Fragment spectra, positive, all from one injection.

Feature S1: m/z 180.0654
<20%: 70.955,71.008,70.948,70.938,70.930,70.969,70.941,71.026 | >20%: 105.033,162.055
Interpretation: Assigned ions: 162.055 C9H8NO2+, 105.033 C7H5O+. [M+H]+ of C9H9NO3; best candidate, uncertain: Hippuric acid, O=C(O)CNC(=O)c1ccccc1. Some main peaks are unassigned, so the spectrum may be mixed. Eluted at 0.1 min.

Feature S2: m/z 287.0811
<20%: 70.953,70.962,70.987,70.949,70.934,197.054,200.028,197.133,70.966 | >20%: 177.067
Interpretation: Best ion formula, uncertain: C9H21O6P2+. This scan alone may not settle the call. (p = 0.67). Eluted at 0.2 min.
Ranked candidates for C9H20O6P2 [M+H]+: 0.24 CCC1(COP(C)(=O)OC)COP(C)(=O)OC1; 0.76 other

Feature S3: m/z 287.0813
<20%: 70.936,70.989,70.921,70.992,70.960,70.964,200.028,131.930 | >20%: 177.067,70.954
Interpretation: Best ion formula, uncertain: C9H21O6P2+. This scan alone may not settle the call. Some main peaks are unassigned, so the spectrum may be mixed. Eluted at 1.2 min.

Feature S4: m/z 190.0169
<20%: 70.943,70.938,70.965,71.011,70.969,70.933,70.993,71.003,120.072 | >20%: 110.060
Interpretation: Precursor loses SO3 to 110.060. Eluted at 1.7 min.

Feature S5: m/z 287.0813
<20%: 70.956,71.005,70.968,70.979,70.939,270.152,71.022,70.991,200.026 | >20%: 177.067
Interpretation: Best ion formula, uncertain: C9H21O6P2+. This scan alone may not settle the call. (p = 0.73). Eluted at 2.0 min.
Ranked candidates for C9H20O6P2 [M+H]+: 0.24 CCC1(COP(C)(=O)OC)COP(C)(=O)OC1; 0.76 other

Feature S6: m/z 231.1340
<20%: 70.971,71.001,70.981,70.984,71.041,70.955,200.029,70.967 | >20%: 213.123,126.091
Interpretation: Peaks explained: 213.123 C10H17N2O3+, 126.091 C7H12NO+. [M+H]+ of C10H18N2O4; a weak lead is N,N'-Diacetyl-lysine, CC(=O)NCCCCC(NC(C)=O)C(=O)O or something close to it. Class: Carboxylic acids and derivatives. (p = 0.51). Eluted at 2.2 min.
Ranked candidates for C10H18N2O4 [M+H]+: 0.37 N,N'-Diacetyl-lysine, CC(=O)NCCCCC(NC(C)=O)C(=O)O; 0.63 other

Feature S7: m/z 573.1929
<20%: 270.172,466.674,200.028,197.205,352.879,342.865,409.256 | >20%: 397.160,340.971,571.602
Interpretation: Best ion formula, uncertain: C27H34NaO12+. Some main peaks are unassigned, so the spectrum may be mixed. Eluted at 2.3 min.

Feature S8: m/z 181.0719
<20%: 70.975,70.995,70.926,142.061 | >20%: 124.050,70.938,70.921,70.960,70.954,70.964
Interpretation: Fragments: 142.061 C5H8N3O2+, 124.050 C5H6N3O+. [M+H]+ of C7H8N4O2, probably Theophylline, Cn1c(=O)c2[nH]cnc2n(C)c1=O. Some main peaks are unassigned, so the spectrum may be mixed. Eluted at 2.5 min.

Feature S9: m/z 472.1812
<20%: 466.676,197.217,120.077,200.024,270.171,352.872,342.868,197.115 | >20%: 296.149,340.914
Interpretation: Best ion formula, uncertain: C21H30NO11+. (p = 0.57). Eluted at 2.6 min.

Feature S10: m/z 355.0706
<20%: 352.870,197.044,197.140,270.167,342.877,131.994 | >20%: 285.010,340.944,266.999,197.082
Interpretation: Reads as siloxane background ion. This scan alone may not settle the call. (p = 0.93). Eluted at 2.7 min.

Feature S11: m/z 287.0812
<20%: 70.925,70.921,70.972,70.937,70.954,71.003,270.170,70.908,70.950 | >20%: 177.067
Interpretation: Best ion formula, uncertain: C9H21O6P2+. This scan alone may not settle the call. (p = 0.72). Eluted at 2.9 min.
Ranked candidates for C9H20O6P2 [M+H]+: 0.24 CCC1(COP(C)(=O)OC)COP(C)(=O)OC1; 0.76 other

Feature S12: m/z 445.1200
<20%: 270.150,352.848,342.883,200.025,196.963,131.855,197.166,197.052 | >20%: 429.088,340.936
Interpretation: Reads as siloxane background ion. This scan alone may not settle the call. (p = 0.93). Eluted at 3.0 min.

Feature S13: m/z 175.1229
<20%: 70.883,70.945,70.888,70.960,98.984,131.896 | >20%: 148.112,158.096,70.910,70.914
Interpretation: Best ion formula, uncertain: C11H15N2+. Possibly formed in the source. Some main peaks are unassigned, so the spectrum may be mixed. Eluted at 3.3 min.

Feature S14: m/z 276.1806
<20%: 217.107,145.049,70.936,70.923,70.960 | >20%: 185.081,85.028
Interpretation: The ion is C13H26NO5+. This scan alone may not settle the call. Some main peaks are unassigned, so the spectrum may be mixed. Eluted at 3.5 min.

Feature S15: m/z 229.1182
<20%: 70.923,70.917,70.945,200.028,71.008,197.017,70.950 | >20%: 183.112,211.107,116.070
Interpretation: Fragment formulas: 211.107 C10H15N2O3+, 183.112 C9H15N2O2+, 116.070 C5H10NO2+. C10H17N2O4+; most likely C10H16N2O4 as [M+H]+. No structure assigned. Some main peaks are unassigned, so the spectrum may be mixed. Eluted at 3.9 min.

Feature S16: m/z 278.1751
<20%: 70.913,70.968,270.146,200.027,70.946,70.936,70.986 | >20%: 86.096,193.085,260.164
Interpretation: Main product ions: 260.164 C16H22NO2+, 193.085 C11H13O3+, 86.096 C5H12N+. C16H24NO3+; most likely C16H23NO3 as [M+H]+. No structure assigned. (p = 0.76). Eluted at 6.8 min.

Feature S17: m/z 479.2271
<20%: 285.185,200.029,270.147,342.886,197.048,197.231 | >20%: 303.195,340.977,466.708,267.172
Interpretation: Fragments: 303.195 C19H27O3+, 285.185 C19H25O2+. Best ion formula, uncertain: C25H35O9+. Some main peaks are unassigned, so the spectrum may be mixed. Eluted at 6.9 min.

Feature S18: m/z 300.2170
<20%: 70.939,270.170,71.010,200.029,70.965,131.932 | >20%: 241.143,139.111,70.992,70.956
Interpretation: Assigned ions: 270.170 C14H24NO4+, 241.143 C13H21O4+, 139.111 C9H15O+. Best ion formula, uncertain: C16H30NO4+. Some main peaks are unassigned, so the spectrum may be mixed. Eluted at 7.1 min.

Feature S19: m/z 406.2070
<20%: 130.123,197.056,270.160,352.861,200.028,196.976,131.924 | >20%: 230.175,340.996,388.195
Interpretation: Assigned ions: 388.195 C18H30NO8+, 230.175 C12H24NO3+. Best ion formula, uncertain: C18H32NO9+. (p = 0.85). Eluted at 7.5 min.

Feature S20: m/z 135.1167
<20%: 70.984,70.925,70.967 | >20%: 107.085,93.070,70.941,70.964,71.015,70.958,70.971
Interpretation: Assigned ions: 107.085 C8H11+, 93.070 C7H9+. The ion is C10H15+. Possibly formed in the source. Some main peaks are unassigned, so the spectrum may be mixed. Eluted at 7.7 min.

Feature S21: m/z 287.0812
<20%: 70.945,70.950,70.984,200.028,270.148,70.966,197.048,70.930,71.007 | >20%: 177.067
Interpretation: Best ion formula, uncertain: C9H21O6P2+. This scan alone may not settle the call. (p = 0.72). Eluted at 8.3 min.
Ranked candidates for C9H20O6P2 [M+H]+: 0.24 CCC1(COP(C)(=O)OC)COP(C)(=O)OC1; 0.76 other

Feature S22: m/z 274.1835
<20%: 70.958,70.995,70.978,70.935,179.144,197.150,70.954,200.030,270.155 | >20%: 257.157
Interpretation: Peaks explained: 257.157 C14H25O2S+, 70.995 C3H3S+. Best ion formula, uncertain: C14H28NO2S+. (p = 0.79). Eluted at 8.3 min.

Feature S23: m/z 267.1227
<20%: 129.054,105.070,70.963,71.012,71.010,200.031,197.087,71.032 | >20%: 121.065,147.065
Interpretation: C14H19O5+; most likely C14H18O5 as [M+H]+. No structure assigned. This scan alone may not settle the call. (p = 0.73). Eluted at 9.5 min.

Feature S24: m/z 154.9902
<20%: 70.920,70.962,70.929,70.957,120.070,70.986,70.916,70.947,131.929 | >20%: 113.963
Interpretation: Reads as inorganic or metal-containing ion. (p = 0.80). Eluted at 10.3 min.

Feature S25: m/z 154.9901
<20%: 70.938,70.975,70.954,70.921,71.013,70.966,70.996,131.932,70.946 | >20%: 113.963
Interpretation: Reads as inorganic or metal-containing ion. (p = 0.80). Eluted at 11.1 min.

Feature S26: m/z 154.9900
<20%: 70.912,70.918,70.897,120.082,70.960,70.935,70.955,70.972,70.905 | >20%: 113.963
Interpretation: Reads as inorganic or metal-containing ion. (p = 0.80). Eluted at 11.9 min.

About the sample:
Organism: Homo sapiens
MS platform: LTQ Orbitrap
Run details: method: positive ionization, DDA, LTQ Orbitrap; time: 60 min; treatment: bilberry (Vaccinium myrtillus) supplement; material: urine
Study: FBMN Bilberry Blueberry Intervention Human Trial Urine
Tags: Metabolomics, Clinical trial, Human Urine, High Resolution LC-MS
Accession: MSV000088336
